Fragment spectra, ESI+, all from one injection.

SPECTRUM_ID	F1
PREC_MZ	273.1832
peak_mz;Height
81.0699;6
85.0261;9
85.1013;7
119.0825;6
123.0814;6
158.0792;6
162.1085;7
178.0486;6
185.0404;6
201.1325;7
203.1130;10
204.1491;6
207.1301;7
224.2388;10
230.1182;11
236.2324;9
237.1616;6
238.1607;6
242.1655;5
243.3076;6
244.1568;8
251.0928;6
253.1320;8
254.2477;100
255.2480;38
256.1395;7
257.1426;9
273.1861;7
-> Fragments with one fitting formula: 85.1013 C6H13+, 81.0699 C6H9+. No formula scored well. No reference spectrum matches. Observed at 3.8 min.

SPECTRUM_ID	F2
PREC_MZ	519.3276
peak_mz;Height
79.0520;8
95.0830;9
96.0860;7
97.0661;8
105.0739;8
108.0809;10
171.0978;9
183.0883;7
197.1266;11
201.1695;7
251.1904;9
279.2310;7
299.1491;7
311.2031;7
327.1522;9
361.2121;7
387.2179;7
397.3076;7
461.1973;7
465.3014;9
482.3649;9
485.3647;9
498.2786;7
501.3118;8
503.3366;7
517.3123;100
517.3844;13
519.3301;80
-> Best ion formula, uncertain: C28H48NaO7+. Observed at 3.9 min.

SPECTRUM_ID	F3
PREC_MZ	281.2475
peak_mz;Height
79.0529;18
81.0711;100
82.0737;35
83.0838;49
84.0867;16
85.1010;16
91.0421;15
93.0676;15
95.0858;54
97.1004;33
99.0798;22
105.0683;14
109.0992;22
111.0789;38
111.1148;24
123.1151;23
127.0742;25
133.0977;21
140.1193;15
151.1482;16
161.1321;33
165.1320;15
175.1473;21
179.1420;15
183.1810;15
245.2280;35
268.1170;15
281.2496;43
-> Composition C18H33O2+; not identified further. A better scan would help confirm this. Some main peaks are unassigned, so the spectrum may be mixed. Observed at 4.4 min.

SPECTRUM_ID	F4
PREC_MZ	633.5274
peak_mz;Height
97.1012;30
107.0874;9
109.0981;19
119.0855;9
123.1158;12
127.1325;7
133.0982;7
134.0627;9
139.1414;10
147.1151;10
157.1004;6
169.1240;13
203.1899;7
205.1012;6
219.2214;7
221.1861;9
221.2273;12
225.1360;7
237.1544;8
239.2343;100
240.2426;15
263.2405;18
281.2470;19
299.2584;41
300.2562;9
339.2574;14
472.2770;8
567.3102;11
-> Fragments with one fitting formula: 157.1004 C12H13+, 123.1158 C9H15+, 119.0855 C9H11+, 97.1012 C7H13+. No formula scored well. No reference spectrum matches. Observed at 4.5 min.

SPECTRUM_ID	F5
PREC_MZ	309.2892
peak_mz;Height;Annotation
96.0672;9;
109.0729;6;
111.0806;7;C7H11O+
113.0940;6;
121.0779;11;
123.0922;5;C7H11N2+
124.1248;5;
131.0836;9;
135.0908;16;C8H11N2+
136.1044;5;
143.0858;5;C11H11+
144.9883;8;
151.1226;8;C9H15N2+
174.1232;9;
182.0440;9;
201.1666;8;
223.0714;9;
237.1057;5;
239.0532;6;
261.2394;7;
277.1559;8;
288.1793;12;
291.2808;96;C19H35N2+ (loss of H2O)
291.3287;9;
292.2627;8;C19H34NO+ (loss of NH3)
307.2654;5;
307.6869;8;
309.2911;100;precursor
-> Ion C19H37N2O+, likely [M+H]+ of C19H36N2O; structure open. (p = 0.75). Observed at 4.6 min.

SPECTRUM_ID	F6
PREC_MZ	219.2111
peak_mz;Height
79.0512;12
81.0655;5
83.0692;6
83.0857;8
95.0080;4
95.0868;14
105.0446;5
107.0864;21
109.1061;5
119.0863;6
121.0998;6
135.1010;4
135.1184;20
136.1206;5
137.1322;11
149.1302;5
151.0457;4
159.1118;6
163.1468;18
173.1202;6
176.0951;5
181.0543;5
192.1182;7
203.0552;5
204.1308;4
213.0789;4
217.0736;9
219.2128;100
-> Fragments with one fitting formula: 137.1322 C10H17+, 119.0863 C9H11+, 107.0864 C8H11+, 83.0857 C6H11+. No formula scored well. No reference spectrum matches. Observed at 4.7 min.

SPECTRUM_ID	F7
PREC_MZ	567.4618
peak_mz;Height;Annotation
93.0702;7;C7H9+
95.0860;8;C7H11+
112.0753;7;
123.1173;9;C9H15+
135.0789;7;
169.1114;7;
174.0551;6;
183.0626;6;C7H12NaO4+
193.1566;6;C11H22NaO+
211.1455;13;
213.1657;7;
255.2305;8;C16H31O2+
263.0178;9;
269.0389;9;
274.1221;8;
275.1063;8;
279.2349;11;
293.2171;8;
295.2255;100;
296.2286;18;
329.1988;6;
339.2458;6;
405.1641;7;
422.3764;7;
433.3129;7;
434.2088;7;
550.3964;8;
551.3860;8;
-> Best ion formula, uncertain: C32H64NaO6+. This ion alone may not settle the call. (p = 0.85). Observed at 4.7 min.

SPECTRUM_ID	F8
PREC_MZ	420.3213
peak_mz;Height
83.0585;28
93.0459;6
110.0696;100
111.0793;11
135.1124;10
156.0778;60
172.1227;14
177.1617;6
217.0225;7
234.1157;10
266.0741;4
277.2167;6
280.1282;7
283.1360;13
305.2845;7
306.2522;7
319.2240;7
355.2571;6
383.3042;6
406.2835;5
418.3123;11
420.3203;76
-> Composition C24H42N3O3+; not identified further. A better scan would help confirm this. Observed at 4.8 min.

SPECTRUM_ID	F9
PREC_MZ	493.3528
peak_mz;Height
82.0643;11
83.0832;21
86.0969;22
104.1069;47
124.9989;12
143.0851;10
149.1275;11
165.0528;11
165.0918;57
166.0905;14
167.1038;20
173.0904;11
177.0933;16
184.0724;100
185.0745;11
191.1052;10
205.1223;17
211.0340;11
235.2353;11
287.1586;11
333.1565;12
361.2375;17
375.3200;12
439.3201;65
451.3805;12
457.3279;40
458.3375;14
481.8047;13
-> Precursor loses 3 H2O to 439.3201. Fragments with one fitting formula: 149.1275 C6H17N2O2+, 143.0851 C11H11+, 104.1069 C5H14NO+, 86.0969 C5H12N+, 82.0643 C5H8N+. No formula scored well. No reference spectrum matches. Observed at 4.8 min.

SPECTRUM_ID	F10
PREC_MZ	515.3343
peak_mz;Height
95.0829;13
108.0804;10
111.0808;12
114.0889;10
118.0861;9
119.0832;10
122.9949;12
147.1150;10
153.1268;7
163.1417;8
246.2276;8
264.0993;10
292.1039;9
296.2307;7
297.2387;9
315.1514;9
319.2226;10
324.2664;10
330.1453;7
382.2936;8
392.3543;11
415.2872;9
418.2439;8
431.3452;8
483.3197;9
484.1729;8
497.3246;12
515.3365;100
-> Best ion formula, uncertain: C29H48NaO6+. This ion alone may not settle the call. Observed at 4.8 min.

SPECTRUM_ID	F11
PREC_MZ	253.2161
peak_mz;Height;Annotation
79.0539;8;C6H7+
81.0715;10;
83.0864;10;C6H11+
84.0940;4;
85.0649;6;C5H9O+
85.1020;41;C6H13+
91.0535;5;C7H7+
93.0675;10;
95.0848;19;C7H11+
97.1006;15;C7H13+
106.0757;5;
107.0868;14;
109.1022;16;
113.0962;100;C7H13O+
114.0990;8;
123.0794;5;C8H11O+
127.1114;3;
133.1023;6;
135.1152;7;
141.1284;8;
151.1453;5;
161.1326;6;
167.1400;4;
201.1306;3;
207.2127;4;
217.1972;17;
235.2057;9;C16H27O+ (loss of H2O)
253.2199;11;
-> Tentatively 10-keto palmitic acid, CCCCCCC(=O)CCCCCCCCC(=O)O (C16H30O3, [M+H-H2O]+). (p = 0.51). Observed at 4.9 min.
Candidates for C16H30O3 [M+H-H2O]+, with the chance of each: 10-keto palmitic acid, CCCCCCC(=O)CCCCCCCCC(=O)O (0.51); not listed (0.49)

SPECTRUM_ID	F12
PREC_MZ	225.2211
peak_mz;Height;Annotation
81.0694;19;C6H9+
85.1019;58;C6H13+
95.0852;5;C7H11+
107.0828;4;
113.0959;100;C7H13O+
114.1004;7;
123.1142;6;
125.1336;6;
127.0075;7;
137.1283;13;
141.1281;7;C9H17O+ (loss of C6H12)
155.1457;7;
158.1004;10;
200.9555;7;
207.2215;6;
210.0884;8;
225.2199;14;precursor
-> Best ion formula, uncertain: C15H29O+. Possibly formed in the source. (p = 0.83). Observed at 4.9 min.

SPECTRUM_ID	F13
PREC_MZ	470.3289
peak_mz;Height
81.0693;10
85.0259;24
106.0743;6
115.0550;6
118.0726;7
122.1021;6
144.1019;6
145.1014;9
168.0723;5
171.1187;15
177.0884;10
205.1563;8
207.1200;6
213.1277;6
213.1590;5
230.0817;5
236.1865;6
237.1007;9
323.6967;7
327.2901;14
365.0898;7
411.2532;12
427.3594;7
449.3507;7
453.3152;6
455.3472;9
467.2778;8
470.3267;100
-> Best ion formula, uncertain: C29H44NO4+. A better scan would help confirm this. Observed at 4.9 min.

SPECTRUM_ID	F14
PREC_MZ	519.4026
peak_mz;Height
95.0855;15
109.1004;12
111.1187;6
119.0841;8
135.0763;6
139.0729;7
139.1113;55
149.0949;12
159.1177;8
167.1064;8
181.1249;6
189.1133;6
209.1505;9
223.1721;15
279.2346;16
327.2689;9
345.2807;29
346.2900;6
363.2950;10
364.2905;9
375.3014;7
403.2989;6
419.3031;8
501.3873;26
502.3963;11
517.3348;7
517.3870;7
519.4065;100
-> Best ion formula, uncertain: C32H55O5+. A better scan would help confirm this. Observed at 5.8 min.

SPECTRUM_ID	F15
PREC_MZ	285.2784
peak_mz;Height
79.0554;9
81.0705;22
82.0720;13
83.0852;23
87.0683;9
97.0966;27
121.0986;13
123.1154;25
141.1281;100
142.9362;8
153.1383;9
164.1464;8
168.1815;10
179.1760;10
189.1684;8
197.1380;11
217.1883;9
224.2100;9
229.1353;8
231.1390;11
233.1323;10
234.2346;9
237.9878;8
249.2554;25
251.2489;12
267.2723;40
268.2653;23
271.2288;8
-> Composition C18H37O2+; not identified further. Observed at 6.0 min.

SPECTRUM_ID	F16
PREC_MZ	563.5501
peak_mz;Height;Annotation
81.0694;3;
86.0629;3;
97.0644;4;
100.0750;8;C5H10NO+
109.0971;3;
111.0828;3;
114.0903;4;C6H12NO+
125.1346;5;
137.0602;3;
147.0110;4;
155.0044;5;
155.0195;3;
181.1901;3;
201.9962;4;
206.1209;4;
212.2017;4;
263.0403;5;
265.2544;15;
267.1671;5;
282.2774;100;C18H36NO+
283.2447;4;
283.2849;12;
295.2340;5;
449.1895;6;
518.3173;4;
548.3644;5;
560.3933;18;
561.4108;8;
-> Best ion formula, uncertain: C36H71N2O2+. (p = 0.78). Observed at 6.4 min.

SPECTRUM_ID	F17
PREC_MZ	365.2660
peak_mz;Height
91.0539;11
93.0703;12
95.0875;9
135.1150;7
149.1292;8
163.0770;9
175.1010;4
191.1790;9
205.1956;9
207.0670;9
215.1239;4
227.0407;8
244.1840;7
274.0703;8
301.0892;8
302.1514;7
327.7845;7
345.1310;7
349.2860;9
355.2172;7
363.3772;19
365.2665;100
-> Fragments with one fitting formula: 93.0703 C7H9+, 91.0539 C7H7+. No formula scored well. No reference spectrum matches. Observed at 6.4 min.

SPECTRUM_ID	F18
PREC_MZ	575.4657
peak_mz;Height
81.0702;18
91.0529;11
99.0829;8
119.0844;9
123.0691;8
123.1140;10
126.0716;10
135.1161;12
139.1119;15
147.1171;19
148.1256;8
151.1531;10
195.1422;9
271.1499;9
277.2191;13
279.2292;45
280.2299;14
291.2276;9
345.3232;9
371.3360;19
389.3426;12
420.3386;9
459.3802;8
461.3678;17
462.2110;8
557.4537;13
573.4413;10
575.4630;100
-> Best ion formula, uncertain: C36H63O5+. Observed at 6.7 min.

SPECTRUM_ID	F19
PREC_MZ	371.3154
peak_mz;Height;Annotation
81.0689;5;C6H9+
83.0858;13;C6H11+
85.0987;15;
89.0596;24;
95.0857;12;C7H11+
97.0655;6;C6H9O+
111.0821;6;
111.1188;7;
121.0993;12;
125.1305;5;
129.0896;7;
135.1163;9;C10H15+
149.1324;8;C11H17+
153.1244;13;
157.1236;9;
163.1460;12;
165.1590;5;
171.1348;8;
191.1813;7;
195.1762;8;
205.1956;5;
209.1937;5;
213.1911;5;
247.2444;24;
265.2527;100;C18H33O+
266.2532;12;
283.2635;10;C18H35O2+ (loss of C4H8O2)
335.2991;5;
-> Best ion formula, uncertain: C22H43O4+. A better scan would help confirm this. (p = 0.89). Observed at 7.1 min.

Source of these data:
Source: Homo sapiens
Acquired on: maXis
Study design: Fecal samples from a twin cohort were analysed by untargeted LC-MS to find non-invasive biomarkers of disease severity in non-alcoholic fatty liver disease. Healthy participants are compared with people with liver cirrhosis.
Run details: method: reverse phase C18, ESI positive, maXis II; clinical group: healthy; material: feces; extract: methanol-water (1:1)
Data set: twin study
MassIVE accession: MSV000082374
